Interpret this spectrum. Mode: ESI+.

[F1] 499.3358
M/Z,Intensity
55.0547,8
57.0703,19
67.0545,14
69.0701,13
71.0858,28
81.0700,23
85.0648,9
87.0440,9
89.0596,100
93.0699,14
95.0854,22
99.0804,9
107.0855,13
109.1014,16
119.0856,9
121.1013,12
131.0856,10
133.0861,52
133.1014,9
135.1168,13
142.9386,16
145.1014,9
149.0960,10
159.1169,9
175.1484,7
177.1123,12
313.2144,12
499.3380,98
Fragments with one fitting formula: 159.1169 C12H15+, 149.0960 C10H13O+, 145.1014 C11H13+, 135.1168 C10H15+, 133.1014 C10H13+, 133.0861 C6H13O3+, 131.0856 C10H11+, 121.1013 C9H13+, 119.0856 C9H11+, 109.1014 C8H13+, 107.0855 C8H11+, 99.0804 C6H11O+, 95.0854 C7H11+, 93.0699 C7H9+, 89.0596 C4H9O2+, 87.0440 C4H7O2+, 85.0648 C5H9O+, 81.0700 C6H9+, 71.0858 C5H11+, 69.0701 C5H9+, 67.0545 C5H7+, 57.0703 C4H9+, 55.0547 C4H7+. Retention time: 4.8 min.

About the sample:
Species: Homo sapiens
Acquired on: Q Exactive
Study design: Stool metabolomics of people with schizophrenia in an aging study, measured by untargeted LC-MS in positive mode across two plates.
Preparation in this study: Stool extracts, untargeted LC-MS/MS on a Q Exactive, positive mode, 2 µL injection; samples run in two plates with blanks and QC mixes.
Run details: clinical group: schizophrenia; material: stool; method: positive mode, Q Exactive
Dataset: Schizophrenia and aging study
Tags: Metabolomics, Stool, LC/MS
